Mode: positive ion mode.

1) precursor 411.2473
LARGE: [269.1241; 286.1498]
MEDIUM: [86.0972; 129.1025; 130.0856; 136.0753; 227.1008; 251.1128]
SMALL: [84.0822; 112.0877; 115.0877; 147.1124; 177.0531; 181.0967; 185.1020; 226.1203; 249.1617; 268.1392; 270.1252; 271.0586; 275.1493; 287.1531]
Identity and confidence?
Low-mass fragments fit 86.0972 C5H12N+. Possible markers: 86.0972 (leucine or isoleucine immonium). Observed at 4.2 min.

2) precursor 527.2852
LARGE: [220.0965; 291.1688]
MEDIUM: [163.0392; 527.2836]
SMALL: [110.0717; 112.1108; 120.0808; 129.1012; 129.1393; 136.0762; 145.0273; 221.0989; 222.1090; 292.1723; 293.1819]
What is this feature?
[M+H]+ of C28H38N4O6; best candidate, uncertain: O=C(C=Cc1ccc(O)c(O)c1)NCCCNCCCCNCCCNC(=O)C=Cc1ccc(O)c(O)c1. (p = 0.61). Observed at 4.3 min.
Peaks:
m/z 527.2836 C28H39N4O6+ (precursor)
m/z 293.1819 C11H25N4O5+
m/z 291.1688 C16H23N2O3+
m/z 222.1090 C7H16N3O5+
m/z 220.0965 C12H14NO3+
m/z 163.0392 C9H7O3+
m/z 145.0273 C9H5O2+
m/z 136.0762 C8H10NO+
m/z 129.1393 C7H17N2+
m/z 112.1108 C7H14N+
m/z 110.0717 C5H8N3+
Structure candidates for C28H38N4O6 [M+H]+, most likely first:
O=C(C=Cc1ccc(O)c(O)c1)NCCCNCCCCNCCCNC(=O)C=Cc1ccc(O)c(O)c1 0.61
NCCCNCCCCN(CCCNC(=O)C=Cc1ccc(O)c(O)c1)C(=O)C=Cc1ccc(O)c(O)c1 0.04
NCCCN(CCCCN(CCCN)C(=O)C=Cc1ccc(O)c(O)c1)C(=O)C=Cc1ccc(O)c(O)c1 0.04
not listed 0.31

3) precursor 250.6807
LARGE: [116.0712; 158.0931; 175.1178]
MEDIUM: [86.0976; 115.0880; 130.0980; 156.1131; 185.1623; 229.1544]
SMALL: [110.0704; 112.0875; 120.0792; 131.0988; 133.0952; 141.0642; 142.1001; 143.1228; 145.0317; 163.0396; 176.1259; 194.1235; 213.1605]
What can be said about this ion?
No confident match or formula. Observed at 4.2 min.

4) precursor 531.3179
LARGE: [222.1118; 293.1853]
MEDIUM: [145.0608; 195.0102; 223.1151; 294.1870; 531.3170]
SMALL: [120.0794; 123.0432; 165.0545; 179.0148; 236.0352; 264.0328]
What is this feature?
Likely Kukoamine A, O=C(CCc1ccc(O)c(O)c1)NCCCNCCCCNCCCNC(=O)CCc1ccc(O)c(O)c1 (C28H42N4O6, [M+H]+). (p = 0.77). Observed at 4.1 min.
Peaks:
m/z 531.3170 C28H43N4O6+ (precursor)
m/z 293.1853 C16H25N2O3+ (*CCCCNCCCNC(=O)CCc1ccc(O)c(O)c1)
m/z 222.1118 C12H16NO3+ (*CCCNC(=O)CCc1ccc(O)c(O)c1)
m/z 165.0545 C9H9O3+ (*C(=O)CCc1ccc(O)c(O)c1)
m/z 145.0608 C5H9N2O3+
m/z 123.0432 C7H7O2+ (*Cc1ccc(O)c(O)c1)
Structure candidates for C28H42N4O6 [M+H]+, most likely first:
Kukoamine A, O=C(CCc1ccc(O)c(O)c1)NCCCNCCCCNCCCNC(=O)CCc1ccc(O)c(O)c1 0.77
Kukoamine B, NCCCN(CCCCNCCCNC(=O)CCc1ccc(O)c(O)c1)C(=O)CCc1ccc(O)c(O)c1 0.14
not listed 0.09

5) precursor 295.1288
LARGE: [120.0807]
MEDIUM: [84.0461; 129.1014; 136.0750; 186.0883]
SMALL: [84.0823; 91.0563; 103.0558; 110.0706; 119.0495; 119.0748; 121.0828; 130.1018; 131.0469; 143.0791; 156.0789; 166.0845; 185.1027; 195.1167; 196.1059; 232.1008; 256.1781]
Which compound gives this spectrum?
[M+H]+ of C14H18N2O5; best candidate, uncertain: Glutamylphenylalanine, NC(CCC(=O)NC(Cc1ccccc1)C(=O)O)C(=O)O. (p = 0.56). Observed at 4.1 min.
Peaks:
m/z 136.0750 C8H10NO+
m/z 119.0495 C8H7O+
Structure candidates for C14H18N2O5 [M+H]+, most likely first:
Glutamylphenylalanine, NC(CCC(=O)NC(Cc1ccccc1)C(=O)O)C(=O)O 0.56
not listed 0.44

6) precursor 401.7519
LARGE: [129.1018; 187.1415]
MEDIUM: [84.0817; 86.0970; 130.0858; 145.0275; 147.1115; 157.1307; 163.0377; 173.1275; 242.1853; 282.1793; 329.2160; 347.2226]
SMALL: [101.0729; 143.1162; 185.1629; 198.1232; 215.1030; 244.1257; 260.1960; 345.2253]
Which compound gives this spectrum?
Low-mass fragments fit 147.1115 C6H15N2O2+, 86.0970 C5H12N+, 84.0817 C5H10N+. Possible markers: 86.0970 (leucine or isoleucine immonium), 84.0817 (lysine or pipecolate immonium). Observed at 4.4 min.

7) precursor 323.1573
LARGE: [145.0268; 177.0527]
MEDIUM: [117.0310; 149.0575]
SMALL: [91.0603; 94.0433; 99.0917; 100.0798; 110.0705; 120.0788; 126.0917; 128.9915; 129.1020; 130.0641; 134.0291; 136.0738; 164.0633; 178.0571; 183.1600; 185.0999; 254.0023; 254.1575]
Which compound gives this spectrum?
Best ion formula, uncertain: C16H23N2O5+. A better scan would help confirm this. Some main peaks are unassigned, so the spectrum may be mixed. Observed at 4.4 min.

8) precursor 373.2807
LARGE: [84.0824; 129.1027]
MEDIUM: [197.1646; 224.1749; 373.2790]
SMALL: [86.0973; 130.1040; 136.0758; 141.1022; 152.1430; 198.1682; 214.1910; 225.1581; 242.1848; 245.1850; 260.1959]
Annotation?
Tentatively Leu-Lys-Leu, CC(C)CC(N)C(=O)NC(CCCCN)C(=O)NC(CC(C)C)C(=O)O or a related isomer (C18H36N4O4, [M+H]+). (p = 0.52). Observed at 4.2 min.
Peaks:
m/z 373.2790 C18H37N4O4+ (precursor)
m/z 260.1959 C12H26N3O3+
m/z 245.1850 C12H25N2O3+
m/z 242.1848 C12H24N3O2+
m/z 225.1581 C12H21N2O2+
m/z 224.1749 C12H22N3O+
m/z 214.1910 C11H24N3O+
m/z 197.1646 C11H21N2O+
m/z 152.1430 C10H18N+
m/z 141.1022 C7H13N2O+
m/z 136.0758 C8H10NO+
m/z 86.0973 C5H12N+

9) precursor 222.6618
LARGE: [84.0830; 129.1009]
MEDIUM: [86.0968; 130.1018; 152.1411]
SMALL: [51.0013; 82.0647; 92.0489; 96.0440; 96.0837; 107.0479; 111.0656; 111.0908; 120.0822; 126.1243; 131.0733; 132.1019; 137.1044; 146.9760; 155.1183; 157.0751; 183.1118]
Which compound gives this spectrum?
Unknown. Observed at 4.4 min.

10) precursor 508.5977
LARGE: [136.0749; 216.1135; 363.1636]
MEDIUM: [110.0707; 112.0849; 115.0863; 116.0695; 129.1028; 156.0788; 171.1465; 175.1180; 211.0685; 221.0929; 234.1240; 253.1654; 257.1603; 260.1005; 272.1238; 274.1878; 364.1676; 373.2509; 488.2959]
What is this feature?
Low-mass fragments fit 116.0695 C5H10NO2+, 115.0863 C5H11N2O+. Observed at 4.2 min.

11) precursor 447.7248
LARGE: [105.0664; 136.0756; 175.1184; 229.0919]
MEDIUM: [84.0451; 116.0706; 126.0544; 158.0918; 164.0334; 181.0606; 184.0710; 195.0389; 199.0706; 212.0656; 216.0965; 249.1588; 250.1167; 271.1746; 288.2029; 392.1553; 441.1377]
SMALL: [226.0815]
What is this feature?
Low-mass fragments fit 116.0706 C5H10NO2+, 84.0451 C4H6NO+. Possible markers: 84.0451 (glutamate or glutamine fragment). Observed at 4.1 min.

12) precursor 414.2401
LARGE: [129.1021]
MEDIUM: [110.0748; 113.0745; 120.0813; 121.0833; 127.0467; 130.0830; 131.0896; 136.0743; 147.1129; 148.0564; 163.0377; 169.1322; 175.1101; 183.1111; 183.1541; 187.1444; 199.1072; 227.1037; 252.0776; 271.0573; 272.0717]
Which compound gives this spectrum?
Unassigned. Observed at 4.1 min.

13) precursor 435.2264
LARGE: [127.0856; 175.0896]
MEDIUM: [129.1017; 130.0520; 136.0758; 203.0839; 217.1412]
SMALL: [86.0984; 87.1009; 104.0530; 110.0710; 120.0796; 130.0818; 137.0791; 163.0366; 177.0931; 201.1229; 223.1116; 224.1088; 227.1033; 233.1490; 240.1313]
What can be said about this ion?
Best ion formula, uncertain: C18H35N4O6S+. A better scan would help confirm this. (p = 0.66). Observed at 4.3 min.
Peaks:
m/z 233.1490 C10H21N2O4+
m/z 227.1033 C10H15N2O4+
m/z 201.1229 C9H17N2O3+
m/z 175.0896 C7H15N2OS+
m/z 163.0366 C7H5N3O2+•
m/z 136.0758 C8H10NO+
m/z 130.0520 C8H6N2+•
m/z 127.0856 C6H11N2O+
m/z 110.0710 C5H8N3+
m/z 104.0530 C4H10NS+

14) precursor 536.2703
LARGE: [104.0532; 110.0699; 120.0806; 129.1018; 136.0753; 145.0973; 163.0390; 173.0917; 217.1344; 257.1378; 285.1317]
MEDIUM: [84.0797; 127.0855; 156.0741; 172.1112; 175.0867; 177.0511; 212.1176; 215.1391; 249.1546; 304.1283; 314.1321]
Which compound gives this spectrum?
Low-mass fragments fit 84.0797 C5H10N+. Possible markers: 84.0797 (lysine or pipecolate immonium). Observed at 4.4 min.

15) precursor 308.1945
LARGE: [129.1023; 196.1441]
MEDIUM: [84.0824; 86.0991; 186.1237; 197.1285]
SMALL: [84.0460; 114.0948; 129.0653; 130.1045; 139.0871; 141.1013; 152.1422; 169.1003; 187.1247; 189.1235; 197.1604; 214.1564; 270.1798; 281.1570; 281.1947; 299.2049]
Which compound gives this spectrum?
Low-mass fragments fit 139.0871 C7H11N2O+, 129.0653 C5H9N2O2+. Observed at 4.2 min.

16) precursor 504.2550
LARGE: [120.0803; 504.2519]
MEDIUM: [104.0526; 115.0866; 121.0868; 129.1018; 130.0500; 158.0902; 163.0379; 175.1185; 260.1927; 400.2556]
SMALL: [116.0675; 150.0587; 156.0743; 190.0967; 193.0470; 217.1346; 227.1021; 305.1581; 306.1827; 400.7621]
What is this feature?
Likely formula C23H33N7O6 ([M+H]+, ion C23H34N7O6+). A better scan would help confirm this. (p = 0.87). Observed at 4.3 min.
Peaks:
m/z 504.2519 C23H34N7O6+ (precursor)
m/z 217.1346 C13H17N2O+
m/z 193.0470 C6H5N6O2+
m/z 190.0967 C10H12N3O+
m/z 175.1185 C6H15N4O2+
m/z 163.0379 C9H7O3+
m/z 130.0500 C5H8NO3+
m/z 121.0868 C5H13O3+
m/z 115.0866 C5H11N2O+
Structure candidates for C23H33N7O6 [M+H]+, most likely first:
CC(NC(=O)C1CCC(=O)N1)C(=O)NC(Cc1ccccc1)C(=O)NC(CCCNC(=N)N)C(=O)O (in silico) 0.17
not listed 0.83

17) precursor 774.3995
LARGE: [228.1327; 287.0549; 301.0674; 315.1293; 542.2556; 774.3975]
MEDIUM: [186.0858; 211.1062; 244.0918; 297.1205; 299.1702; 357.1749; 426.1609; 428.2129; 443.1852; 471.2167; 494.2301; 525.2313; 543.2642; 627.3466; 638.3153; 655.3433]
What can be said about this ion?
Likely formula C32H55N9O13 ([M+H]+, ion C32H56N9O13+). (p = 0.71). Observed at 4.3 min.
Peaks:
m/z 774.3975 C32H56N9O13+ (precursor)
m/z 638.3153 C28H44N7O10+
m/z 244.0918 C9H14N3O5+

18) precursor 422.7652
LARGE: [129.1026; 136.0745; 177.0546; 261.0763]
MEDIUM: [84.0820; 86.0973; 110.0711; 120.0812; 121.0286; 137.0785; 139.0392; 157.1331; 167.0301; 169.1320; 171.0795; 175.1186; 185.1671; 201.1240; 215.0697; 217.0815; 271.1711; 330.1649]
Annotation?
Low-mass fragments fit 86.0973 C5H12N+. Possible markers: 86.0973 (leucine or isoleucine immonium). Observed at 4.3 min.

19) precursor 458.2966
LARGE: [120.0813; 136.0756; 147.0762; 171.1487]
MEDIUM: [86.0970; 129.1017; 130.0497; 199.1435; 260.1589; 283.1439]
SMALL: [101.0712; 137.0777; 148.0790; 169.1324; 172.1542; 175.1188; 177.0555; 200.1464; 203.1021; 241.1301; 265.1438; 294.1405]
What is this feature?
Likely formula C21H39N5O6 ([M+H]+, ion C21H40N5O6+). (p = 0.74). Observed at 4.2 min.
Peaks:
m/z 294.1405 C9H20N5O6+
m/z 265.1438 C15H21O4+
m/z 260.1589 C11H22N3O4+
m/z 241.1301 C10H17N4O3+
m/z 203.1021 C8H15N2O4+
m/z 199.1435 C10H19N2O2+
m/z 177.0555 C10H9O3+
m/z 175.1188 C6H15N4O2+
m/z 171.1487 C9H19N2O+
m/z 169.1324 C9H17N2O+
m/z 147.0762 C5H11N2O3+
m/z 136.0756 C8H10NO+
m/z 130.0497 C5H8NO3+
m/z 101.0712 C4H9N2O+
m/z 86.0970 C5H12N+
Structure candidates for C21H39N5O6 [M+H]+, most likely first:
CCC(C)C(NC(=O)C(NC(=O)C(N)C(C)C)C(C)C)C(=O)NC(CCC(N)=O)C(=O)O 0.15
CC(C)CC(NC(=O)C(NC(=O)C(N)C(C)C)C(C)C)C(=O)NC(CCC(N)=O)C(=O)O (in silico) 0.03
not listed 0.82

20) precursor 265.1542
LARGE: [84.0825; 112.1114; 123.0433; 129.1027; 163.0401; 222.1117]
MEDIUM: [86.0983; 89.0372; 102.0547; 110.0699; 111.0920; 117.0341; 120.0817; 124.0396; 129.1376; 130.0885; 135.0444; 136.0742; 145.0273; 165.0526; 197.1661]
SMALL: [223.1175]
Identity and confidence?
Likely Feruloylputrescine, COc1cc(C=CC(=O)NCCCCN)ccc1O (C14H20N2O3, [M+H]+). A better scan would help confirm this. (p = 0.86). Observed at 4.2 min.
Peaks:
m/z 222.1117 C12H16NO3+ (C2H5N lost)
m/z 145.0273 C9H5O2+
m/z 135.0444 C8H7O2+
m/z 129.1376 C7H17N2+
m/z 124.0396 C6H6NO2+
m/z 123.0433 C7H7O2+ (*c1ccc(O)c(OC)c1)
m/z 117.0341 C8H5O+
m/z 112.1114 C7H14N+
m/z 111.0920 C6H11N2+
m/z 102.0547 C4H8NO2+
m/z 89.0372 C7H5+
Structure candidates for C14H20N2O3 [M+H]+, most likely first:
Feruloylputrescine, COc1cc(C=CC(=O)NCCCCN)ccc1O 0.86
not listed 0.14

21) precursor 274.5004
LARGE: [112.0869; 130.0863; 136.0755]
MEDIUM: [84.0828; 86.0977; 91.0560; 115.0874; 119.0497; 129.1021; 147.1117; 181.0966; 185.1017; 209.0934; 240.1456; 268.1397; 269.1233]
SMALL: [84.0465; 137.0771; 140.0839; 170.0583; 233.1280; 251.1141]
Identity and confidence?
Unassigned. Observed at 4.2 min.

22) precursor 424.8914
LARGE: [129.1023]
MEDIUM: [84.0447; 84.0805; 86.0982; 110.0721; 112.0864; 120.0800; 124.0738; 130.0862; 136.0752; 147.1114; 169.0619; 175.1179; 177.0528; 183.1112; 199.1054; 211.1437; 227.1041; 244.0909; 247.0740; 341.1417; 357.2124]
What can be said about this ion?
Low-mass fragments fit 147.1114 C6H15N2O2+, 84.0805 C5H10N+, 84.0447 C4H6NO+. Possible markers: 84.0805 (lysine or pipecolate immonium), 84.0447 (glutamate or glutamine fragment). Observed at 4.2 min.

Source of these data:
Source: Solanum tuberosum
Mass spectrometer: maXis Impact
Preparation in this study: Potato samples processed by six cooking methods, extracted, 5 ul injected on C18 reversed-phase UHPLC, Bruker maXis Impact, positive-mode LC-MS/MS.
Strain: All Red
Flesh color: Red
Treatment: Baked
Material: potato tuber
Method: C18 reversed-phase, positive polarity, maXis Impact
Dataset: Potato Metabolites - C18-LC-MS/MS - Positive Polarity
